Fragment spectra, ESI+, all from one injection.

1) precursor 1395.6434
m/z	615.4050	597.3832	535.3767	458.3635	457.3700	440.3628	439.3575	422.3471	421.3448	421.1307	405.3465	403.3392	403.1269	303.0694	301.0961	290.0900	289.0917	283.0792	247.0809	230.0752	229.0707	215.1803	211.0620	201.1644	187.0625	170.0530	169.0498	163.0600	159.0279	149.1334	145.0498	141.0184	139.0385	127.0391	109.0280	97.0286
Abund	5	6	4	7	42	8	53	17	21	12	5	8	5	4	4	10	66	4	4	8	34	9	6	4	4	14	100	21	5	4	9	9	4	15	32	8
Small ions: 141.0184 C6H5O4+, 127.0391 C6H7O3+, 97.0286 C5H5O2+. It comes off at 4.7 min.

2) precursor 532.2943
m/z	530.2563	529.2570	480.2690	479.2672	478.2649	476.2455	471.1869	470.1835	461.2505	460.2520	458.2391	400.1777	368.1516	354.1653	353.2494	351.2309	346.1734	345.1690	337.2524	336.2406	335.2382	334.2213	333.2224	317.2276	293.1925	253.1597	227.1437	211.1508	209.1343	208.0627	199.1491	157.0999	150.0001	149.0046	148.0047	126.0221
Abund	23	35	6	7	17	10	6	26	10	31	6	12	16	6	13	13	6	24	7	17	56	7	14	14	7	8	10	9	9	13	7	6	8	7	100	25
Ion formula C26H46NO8S+; adduct and structure open. It comes off at 4.1 min.

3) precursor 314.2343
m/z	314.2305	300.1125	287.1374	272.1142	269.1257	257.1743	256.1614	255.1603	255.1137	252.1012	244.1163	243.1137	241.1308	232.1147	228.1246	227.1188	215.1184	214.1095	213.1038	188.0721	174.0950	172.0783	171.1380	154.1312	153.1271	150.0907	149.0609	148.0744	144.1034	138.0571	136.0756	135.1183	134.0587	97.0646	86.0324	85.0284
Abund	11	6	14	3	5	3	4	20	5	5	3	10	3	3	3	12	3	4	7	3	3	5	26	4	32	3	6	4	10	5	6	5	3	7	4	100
Tentative composition C17H32NO4+. This scan alone may not settle the call. (p = 0.86). It comes off at 4.7 min.
Annotated peaks: 314.2305 = precursor; 171.1380 = C10H19O2+ loss of C7H13NO2; 153.1271 = C10H17O+ loss of C7H15NO3; 136.0756 = C8H10NO+ loss of C9H22O3; 97.0646 = C6H9O+; 85.0284 = C4H5O2+

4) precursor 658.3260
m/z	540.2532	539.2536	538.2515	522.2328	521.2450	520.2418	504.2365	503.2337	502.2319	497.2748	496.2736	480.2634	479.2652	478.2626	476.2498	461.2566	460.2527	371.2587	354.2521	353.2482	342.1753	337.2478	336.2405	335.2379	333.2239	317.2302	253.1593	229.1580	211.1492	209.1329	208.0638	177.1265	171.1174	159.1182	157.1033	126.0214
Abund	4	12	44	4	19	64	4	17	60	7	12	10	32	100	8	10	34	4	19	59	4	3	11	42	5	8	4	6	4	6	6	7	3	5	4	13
Likely formula C32H51NO11S ([M+H]+, ion C32H52NO11S+). (p = 0.72). It comes off at 4.3 min.
Annotated peaks: 522.2328 = C26H36NO10+ loss of C6H16OS; 502.2319 = C20H40NO11S+ loss of C12H12; 497.2748 = C26H41O9+ loss of C6H11NO2S; 496.2736 = C26H42NO6S+ loss of C6H10O5; 480.2634 = C22H42NO8S+ loss of C10H10O3; 478.2626 = C26H40NO5S+ loss of C6H12O6; 371.2587 = C24H35O3+; 353.2482 = C24H33O2+; 342.1753 = C13H28NO9+; 335.2379 = C24H31O+; 333.2239 = C21H33OS+; 317.2302 = C21H33S+; 229.1580 = C16H21O+; 209.1329 = C16H17+; 208.0638 = C7H14NO4S+; 177.1265 = C12H17O+; 126.0214 = C2H8NO3S+
Candidates for C32H51NO11S [M+H]+, with the chance of each: CC(CCC(=O)NCCS(=O)(=O)O)C1CCC2C3C(OC4OC(CO)C(O)C(O)C4O)CC4=CC(=O)CCC4(C)C3CCC12C (in silico) (0.11); CC(CCC(=O)NCCS(=O)(=O)O)C1CCC2C3CCC4=CC(=O)CCC4(C)C3CC(OC3OC(CO)C(O)C(O)C3O)C12C (in silico) (0.05); not listed (0.84)

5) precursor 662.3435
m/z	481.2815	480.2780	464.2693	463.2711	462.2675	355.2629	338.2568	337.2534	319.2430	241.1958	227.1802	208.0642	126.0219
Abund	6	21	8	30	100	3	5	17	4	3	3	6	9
Tentative formulas, best first: C37H48N3O8+ 0.08. It comes off at 4.6 min.

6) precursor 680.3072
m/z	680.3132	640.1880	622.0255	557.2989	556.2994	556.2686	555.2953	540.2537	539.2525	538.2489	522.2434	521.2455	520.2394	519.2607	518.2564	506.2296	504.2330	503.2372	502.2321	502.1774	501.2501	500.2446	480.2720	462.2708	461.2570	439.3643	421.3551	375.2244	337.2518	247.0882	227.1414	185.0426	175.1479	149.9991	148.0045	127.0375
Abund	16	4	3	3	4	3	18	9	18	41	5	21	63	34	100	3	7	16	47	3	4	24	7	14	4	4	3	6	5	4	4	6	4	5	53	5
Tentative composition C32H51NNaO11S+. This ion alone may not settle the call. (p = 0.70). It comes off at 4.3 min.
Annotated peaks: 680.3132 = precursor; 555.2953 = C27H48NaO8S+ loss of C5H3NO3; 538.2489 = C27H40NO8S+ loss of C5H11NaO3; 502.2321 = C20H40NO11S+ loss of C12H11Na; 500.2446 = C26H39NNaO5S+ loss of C6H12O6; 462.2708 = C22H40NO9+; 175.1479 = C13H19+; 149.9991 = C5H5NNaOS+; 148.0045 = C2H7NNaO3S+

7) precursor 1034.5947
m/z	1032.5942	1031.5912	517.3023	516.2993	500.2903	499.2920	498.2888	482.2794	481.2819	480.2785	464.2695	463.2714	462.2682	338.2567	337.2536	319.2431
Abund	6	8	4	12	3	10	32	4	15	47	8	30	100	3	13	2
Tentative composition C46H92N5O16S2+. This ion alone may not settle the call. (p = 0.67). It comes off at 4.4 min.
Annotated peaks: 337.2536 = C24H33O+

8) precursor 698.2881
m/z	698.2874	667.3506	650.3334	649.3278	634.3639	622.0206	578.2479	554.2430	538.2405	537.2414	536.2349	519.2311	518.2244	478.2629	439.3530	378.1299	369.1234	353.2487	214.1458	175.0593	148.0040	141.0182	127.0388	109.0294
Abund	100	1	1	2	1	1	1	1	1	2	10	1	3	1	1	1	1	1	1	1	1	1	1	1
Neutral losses: C6H10O5 to 536.2349, C6H12O6 to 518.2244. Small ions: 127.0388 C6H7O3+. It comes off at 4.6 min.

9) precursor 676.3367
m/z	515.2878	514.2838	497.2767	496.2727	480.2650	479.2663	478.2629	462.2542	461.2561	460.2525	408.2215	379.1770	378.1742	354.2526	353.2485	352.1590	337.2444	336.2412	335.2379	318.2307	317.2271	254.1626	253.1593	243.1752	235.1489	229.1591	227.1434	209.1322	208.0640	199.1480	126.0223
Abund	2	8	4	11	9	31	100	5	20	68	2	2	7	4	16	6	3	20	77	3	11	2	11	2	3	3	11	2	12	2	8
Likely formula C32H53NO12S ([M+H]+, ion C32H54NO12S+). Likely class: Steroids and steroid derivatives. (p = 0.83). It comes off at 4.2 min.
Annotated peaks: 514.2838 = C26H44NO7S+ loss of C6H10O5; 496.2727 = C26H42NO6S+ loss of C6H12O6; 460.2525 = C22H38NO9+; 353.2485 = C24H33O2+; 335.2379 = C24H31O+; 317.2271 = C24H29+; 253.1593 = C18H21O+; 227.1434 = C16H19O+; 208.0640 = C7H14NO4S+; 126.0223 = C2H8NO3S+

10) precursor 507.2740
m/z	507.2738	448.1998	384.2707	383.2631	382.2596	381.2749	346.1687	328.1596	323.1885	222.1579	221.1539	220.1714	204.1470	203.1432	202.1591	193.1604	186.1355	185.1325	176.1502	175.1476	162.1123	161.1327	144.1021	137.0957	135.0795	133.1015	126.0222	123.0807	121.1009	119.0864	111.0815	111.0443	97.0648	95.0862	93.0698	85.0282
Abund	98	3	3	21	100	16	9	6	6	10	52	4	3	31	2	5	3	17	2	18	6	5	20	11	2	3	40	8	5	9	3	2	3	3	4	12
Tentative composition C23H43N2O8S+. (p = 0.51). It comes off at 4.0 min.
Annotated peaks: 507.2738 = precursor; 382.2596 = C21H36NO5+ loss of C2H7NO3S; 381.2749 = C21H37N2O4+ loss of C2H6O4S; 346.1687 = C16H28NO5S+ loss of C7H15NO3; 323.1885 = C15H31O5S+ loss of C8H12N2O3; 221.1539 = C14H21O2+; 203.1432 = C14H19O+; 185.1325 = C14H17+; 175.1476 = C13H19+; 162.1123 = C7H16NO3+; 161.1327 = C12H17+; 144.1021 = C7H14NO2+; 137.0957 = C9H13O+; 126.0222 = C2H8NO3S+; 123.0807 = C8H11O+; 121.1009 = C9H13+; 119.0864 = C9H11+; 93.0698 = C7H9+; 85.0282 = C4H5O2+

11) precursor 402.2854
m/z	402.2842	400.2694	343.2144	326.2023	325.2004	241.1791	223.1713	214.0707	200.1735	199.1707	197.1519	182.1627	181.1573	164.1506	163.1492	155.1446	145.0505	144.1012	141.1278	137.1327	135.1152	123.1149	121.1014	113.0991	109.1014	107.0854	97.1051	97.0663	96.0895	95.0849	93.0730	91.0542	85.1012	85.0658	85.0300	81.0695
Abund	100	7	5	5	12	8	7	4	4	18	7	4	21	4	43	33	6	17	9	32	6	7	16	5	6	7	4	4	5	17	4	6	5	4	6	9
Likely formula C21H39NO6 ([M+H]+, ion C21H40NO6+). It comes off at 4.7 min.

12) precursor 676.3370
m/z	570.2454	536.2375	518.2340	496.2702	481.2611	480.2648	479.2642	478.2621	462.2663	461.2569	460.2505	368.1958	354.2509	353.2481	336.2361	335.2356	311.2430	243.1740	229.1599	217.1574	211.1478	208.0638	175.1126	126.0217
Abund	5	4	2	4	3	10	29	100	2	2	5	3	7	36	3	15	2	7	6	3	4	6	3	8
Likely formula C32H53NO12S ([M+H]+, ion C32H54NO12S+). Likely class: Steroids and steroid derivatives. (p = 0.89). It comes off at 4.1 min.
Annotated peaks: 353.2481 = C24H33O2+; 335.2356 = C24H31O+; 243.1740 = C17H23O+; 208.0638 = C7H14NO4S+; 126.0217 = C2H8NO3S+
Candidates for C32H53NO12S [M+H]+, with the chance of each: CC(CCC(=O)NCCS(=O)(=O)O)C1CCC2C3C(O)CC4CC(=O)CCC4(C)C3CC(OC3OC(CO)C(O)C(O)C3O)C12C (in silico) (0.07); CC(CCC(=O)NCCS(=O)(=O)O)C1CCC2C3C(OC4OC(CO)C(O)C(O)C4O)CC4CC(=O)CCC4(C)C3CC(O)C12C (in silico) (0.03); not listed (0.90)

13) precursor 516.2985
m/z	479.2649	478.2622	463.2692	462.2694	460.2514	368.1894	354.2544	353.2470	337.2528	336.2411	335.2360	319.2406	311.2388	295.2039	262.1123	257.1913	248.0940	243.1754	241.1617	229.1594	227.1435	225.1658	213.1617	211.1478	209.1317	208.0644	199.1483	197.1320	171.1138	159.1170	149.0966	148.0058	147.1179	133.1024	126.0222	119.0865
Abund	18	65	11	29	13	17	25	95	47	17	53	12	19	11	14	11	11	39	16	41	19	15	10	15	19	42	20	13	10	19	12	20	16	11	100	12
Likely Taurocholic acid, CC(CCC(=O)NCCS(=O)(=O)O)C1CCC2C3C(O)CC4CC(O)CCC4(C)C3CC(O)C12C or a close isomer (C26H45NO7S, [M+H]+). Likely class: Steroids and steroid derivatives. (p = 0.77). It comes off at 4.1 min.
Annotated peaks: 368.1894 = C19H30NO4S+ loss of C7H16O3; 354.2544 = C24H34O2+•; 353.2470 = C24H33O2+ loss of C2H13NO5S; 337.2528 = C24H33O+ loss of C2H13NO6S; 335.2360 = C24H31O+ loss of C2H15NO6S; 319.2406 = C24H31+ loss of C2H15NO7S; 311.2388 = C19H35OS+; 248.0940 = C10H18NO4S+; 241.1617 = C14H25OS+; 229.1594 = C16H21O+; 227.1435 = C16H19O+; 211.1478 = C16H19+; 209.1317 = C16H17+; 208.0644 = C7H14NO4S+; 199.1483 = C15H19+; 197.1320 = C15H17+; 159.1170 = C12H15+; 149.0966 = C10H13O+; 148.0058 = C4H6NO3S+; 126.0222 = C2H8NO3S+
Candidates for C26H45NO7S [M+H]+, with the chance of each: Taurocholic acid, CC(CCC(=O)NCCS(=O)(=O)O)C1CCC2C3C(O)CC4CC(O)CCC4(C)C3CC(O)C12C (0.16); CC(CCC(=O)NCCS(=O)(=O)O)C1CCC2C3(O)CCC4CC(O)CCC4(C)C3CC(O)C12C (0.12); CC(CCC(=O)NCCS(=O)(=O)O)C1CCC2C3CC(O)C4CC(O)CCC4(C)C3CC(O)C12C (0.05); CC(CCC(=O)NCCS(=O)(=O)O)C1C(O)CC2C3C(O)CC4CC(O)CCC4(C)C3CCC21C (0.04); not listed (0.63)

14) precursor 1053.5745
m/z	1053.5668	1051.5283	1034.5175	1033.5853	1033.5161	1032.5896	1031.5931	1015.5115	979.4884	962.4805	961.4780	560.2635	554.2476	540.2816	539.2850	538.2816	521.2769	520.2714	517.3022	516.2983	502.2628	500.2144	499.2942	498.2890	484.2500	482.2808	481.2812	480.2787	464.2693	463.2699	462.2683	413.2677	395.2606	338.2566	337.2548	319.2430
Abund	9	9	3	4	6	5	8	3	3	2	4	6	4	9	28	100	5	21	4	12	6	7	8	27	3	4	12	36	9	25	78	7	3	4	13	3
Ion formula C52H90N2NaO14S2+; adduct and structure open. It comes off at 4.5 min.

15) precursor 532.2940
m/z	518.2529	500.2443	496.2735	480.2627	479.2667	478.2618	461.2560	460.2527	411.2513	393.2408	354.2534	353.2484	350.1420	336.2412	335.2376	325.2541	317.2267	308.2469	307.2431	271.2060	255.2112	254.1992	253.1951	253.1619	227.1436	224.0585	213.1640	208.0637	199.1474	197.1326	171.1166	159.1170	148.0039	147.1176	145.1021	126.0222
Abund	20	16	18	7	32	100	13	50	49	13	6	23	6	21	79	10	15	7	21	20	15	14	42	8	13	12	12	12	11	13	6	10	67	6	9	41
Likely formula C26H45NO8S ([M+H]+, ion C26H46NO8S+). Likely class: Steroids and steroid derivatives. (p = 0.89). It comes off at 4.2 min.
Annotated peaks: 500.2443 = C25H40O8S+•; 496.2735 = C26H42NO6S+ loss of 2 H2O; 480.2627 = C22H42NO8S+ loss of C4H4; 478.2618 = C26H40NO5S+ loss of 3 H2O; 460.2527 = C26H38NO4S+ loss of H8O4; 353.2484 = C24H33O2+ loss of C2H13NO6S; 335.2376 = C24H31O+ loss of C2H15NO7S; 317.2267 = C24H29+; 307.2431 = C23H31+; 271.2060 = C19H27O+; 255.2112 = C19H27+; 253.1951 = C19H25+; 253.1619 = C15H25OS+; 227.1436 = C16H19O+; 224.0585 = C7H14NO5S+; 213.1640 = C16H21+; 208.0637 = C7H14NO4S+; 199.1474 = C15H19+; 197.1326 = C15H17+; 171.1166 = C13H15+; 159.1170 = C12H15+; 147.1176 = C11H15+; 126.0222 = C2H8NO3S+
Candidates for C26H45NO8S [M+H]+, with the chance of each: CC(CC(O)C(=O)NCCS(=O)(=O)O)C1CCC2C3C(O)CC4CC(O)CCC4(C)C3CC(O)C12C (0.45); CC(CC(O)C(=O)NCCS(=O)(=O)O)C1CC(O)C2C3C(O)CC4CC(O)CCC4(C)C3CCC12C (0.07); not listed (0.48)

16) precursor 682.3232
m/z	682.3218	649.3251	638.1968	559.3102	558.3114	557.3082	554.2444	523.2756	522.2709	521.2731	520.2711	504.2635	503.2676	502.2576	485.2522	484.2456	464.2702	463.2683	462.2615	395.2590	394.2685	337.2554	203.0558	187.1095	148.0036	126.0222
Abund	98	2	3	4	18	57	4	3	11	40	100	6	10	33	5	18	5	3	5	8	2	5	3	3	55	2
Likely formula C32H53NO11S ([M+Na]+, ion C32H53NNaO11S+). Likely class: Steroids and steroid derivatives. (p = 0.89). It comes off at 4.6 min.
Annotated peaks: 682.3218 = precursor; 557.3082 = C30H46NaO8+ loss of C2H7NO3S; 520.2711 = C26H43NNaO6S+ loss of C6H10O5; 503.2676 = C25H43O8S+ loss of C7H10NNaO3; 395.2590 = C21H40NaO3S+; 337.2554 = C21H37OS+
Candidates for C32H53NO11S [M+Na]+, with the chance of each: CC(CCC(=O)NCCS(=O)(=O)O)C1CCC2C3C(=O)CC4CC(OC5OC(CO)C(O)C(O)C5O)CCC4(C)C3CCC12C (in silico) (0.14); CC(CCC(=O)NCCS(=O)(=O)O)C1CCC2C3C(OC4OC(CO)C(O)C(O)C4O)CC4CC(=O)CCC4(C)C3CCC12C (in silico) (0.04); not listed (0.82)

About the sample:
Species: Acinonyx jubatus
MS platform: maXis
Material: feces
Method: C18 UHPLC, maXis Q-TOF, positive mode
Extract: 50% methanol
Treatment: beef-only diet
Project: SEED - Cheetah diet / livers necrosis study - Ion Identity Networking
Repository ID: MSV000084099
